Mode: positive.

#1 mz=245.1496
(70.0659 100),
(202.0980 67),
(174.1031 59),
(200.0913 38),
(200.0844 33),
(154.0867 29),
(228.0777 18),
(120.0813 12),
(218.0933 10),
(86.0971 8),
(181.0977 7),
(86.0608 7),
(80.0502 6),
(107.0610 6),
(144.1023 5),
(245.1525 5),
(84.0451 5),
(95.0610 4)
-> Ion formula probably C11H21N2O4+. RT 5.9 min.

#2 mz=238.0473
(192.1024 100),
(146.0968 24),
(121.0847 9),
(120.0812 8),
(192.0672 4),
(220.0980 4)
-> Ion formula probably C12H9NNaO3+. Another ion of the same compound would help confirm this. Some main peaks are unassigned, so the spectrum may be mixed. RT 5.9 min.

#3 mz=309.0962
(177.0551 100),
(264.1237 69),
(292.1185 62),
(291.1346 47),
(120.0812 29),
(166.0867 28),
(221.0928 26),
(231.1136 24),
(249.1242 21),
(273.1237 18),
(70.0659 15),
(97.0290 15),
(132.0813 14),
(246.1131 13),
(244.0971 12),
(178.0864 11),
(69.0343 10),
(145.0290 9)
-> Losses from the precursor: C5H8O4 to 177.0551. By mass alone: 132.0813 C9H10N+, 120.0812 C8H10N+, 97.0290 C5H5O2+, 70.0659 C4H8N+, 69.0343 C4H5O+. RT 5.9 min.

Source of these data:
Source given for the study: cereal vinegar sediment (food)
Instrument: Q Exactive HF-X
Preparation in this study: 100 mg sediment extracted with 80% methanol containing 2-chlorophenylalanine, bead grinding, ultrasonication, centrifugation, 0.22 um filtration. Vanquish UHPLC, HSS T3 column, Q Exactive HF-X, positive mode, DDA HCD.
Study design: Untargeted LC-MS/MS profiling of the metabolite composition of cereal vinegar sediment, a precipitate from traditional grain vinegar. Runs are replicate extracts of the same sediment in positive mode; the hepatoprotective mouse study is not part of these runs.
Sample metadata: material: cereal vinegar sediment; method: positive mode, HSS T3, Q Exactive HF-X; extract: 80% methanol
Study: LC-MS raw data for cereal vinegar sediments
